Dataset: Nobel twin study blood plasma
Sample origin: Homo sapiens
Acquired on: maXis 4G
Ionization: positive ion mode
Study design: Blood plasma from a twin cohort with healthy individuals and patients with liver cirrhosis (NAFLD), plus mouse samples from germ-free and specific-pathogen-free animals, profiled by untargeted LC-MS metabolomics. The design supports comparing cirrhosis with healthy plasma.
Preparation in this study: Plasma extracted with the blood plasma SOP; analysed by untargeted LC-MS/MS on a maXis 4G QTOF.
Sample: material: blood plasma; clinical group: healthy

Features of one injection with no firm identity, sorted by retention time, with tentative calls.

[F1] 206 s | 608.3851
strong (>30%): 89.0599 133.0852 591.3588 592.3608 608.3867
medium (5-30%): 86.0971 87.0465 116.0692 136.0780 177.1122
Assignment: Tentative composition C26H58NO14+. (p = 0.80).
Assigned peaks: m/z 89.0599 C4H9O2+; m/z 133.0852 C6H13O3+; m/z 177.1122 C8H17O4+; m/z 591.3588 C26H55O14+ loss of NH3; m/z 608.3867 precursor

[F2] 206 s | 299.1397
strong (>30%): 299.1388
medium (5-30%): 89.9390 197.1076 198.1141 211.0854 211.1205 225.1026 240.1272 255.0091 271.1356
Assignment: Tentative composition C17H19N2O3+. A better scan would help confirm this.

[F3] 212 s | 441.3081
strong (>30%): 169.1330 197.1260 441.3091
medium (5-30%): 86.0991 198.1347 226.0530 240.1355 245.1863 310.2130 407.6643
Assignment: Tentative composition C22H41N4O5+. (p = 0.62).
Assigned peaks: m/z 169.1330 C9H17N2O+; m/z 245.1863 C12H25N2O3+ loss of C10H16N2O2; m/z 310.2130 C16H28N3O3+ loss of C6H13NO2; m/z 441.3091 precursor

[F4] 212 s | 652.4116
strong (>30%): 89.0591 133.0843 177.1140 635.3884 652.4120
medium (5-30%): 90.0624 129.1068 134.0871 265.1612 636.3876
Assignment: Ion formula C28H62NO15+; adduct and structure open. A better scan would help confirm this.

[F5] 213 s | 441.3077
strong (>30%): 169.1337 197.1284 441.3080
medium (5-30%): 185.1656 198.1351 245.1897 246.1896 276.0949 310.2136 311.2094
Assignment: Tentative composition C22H41N4O5+. (p = 0.82).
Candidates for C22H40N4O5 [M+H]+, with the chance of each: CCC(C)C(NC(=O)C(NC(=O)C(NC(=O)C1CCCN1)C(C)C)C(C)CC)C(=O)O (in silico): 0.04; CCC(C)C(NC(=O)C(CC(C)C)NC(=O)C(NC(=O)C1CCCN1)C(C)C)C(=O)O (in silico): 0.03; CCC(C)C(NC(=O)C(NC(=O)C1CCCN1)C(C)C)C(=O)NC(CC(C)C)C(=O)O (in silico): 0.03; not listed: 0.90
Assigned peaks: m/z 169.1337 C9H17N2O+; m/z 185.1656 C10H21N2O+; m/z 197.1284 C10H17N2O2+; m/z 245.1897 C17H25O+ loss of C5H16N4O4; m/z 310.2136 C16H28N3O3+ loss of C6H13NO2; m/z 441.3080 precursor

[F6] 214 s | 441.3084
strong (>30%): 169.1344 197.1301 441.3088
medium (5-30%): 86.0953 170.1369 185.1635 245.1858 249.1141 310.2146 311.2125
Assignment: Tentative composition C22H41N4O5+. (p = 0.57).
Assigned peaks: m/z 169.1344 C9H17N2O+; m/z 245.1858 C12H25N2O3+ loss of C10H16N2O2; m/z 311.2125 C20H27N2O+ loss of C2H14N2O4; m/z 441.3088 precursor

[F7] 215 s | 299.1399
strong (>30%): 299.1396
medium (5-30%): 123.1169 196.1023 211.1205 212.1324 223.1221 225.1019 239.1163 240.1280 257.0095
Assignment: Tentative composition C17H19N2O3+.

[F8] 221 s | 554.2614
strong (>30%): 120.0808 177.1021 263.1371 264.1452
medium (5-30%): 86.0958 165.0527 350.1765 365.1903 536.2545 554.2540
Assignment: Tentative composition C28H36N5O7+. (p = 0.80).
Candidates for C28H35N5O7 [M+H]+, with the chance of each: NCC(=O)NC(Cc1ccccc1)C(=O)NC(CO)C(=O)N1CCCC1C(=O)NC(Cc1ccccc1)C(=O)O: 0.13; NC(Cc1ccc(O)cc1)C(=O)NC1CCCCC(C(=O)O)NC(=O)C(Cc2ccccc2)NC(=O)CNC1=O: 0.07; not listed: 0.80
Assigned peaks: m/z 86.0958 C5H12N+; m/z 120.0808 C8H10N+; m/z 165.0527 C7H7N3O2+•; m/z 177.1021 C10H13N2O+; m/z 350.1765 C22H24NO3+
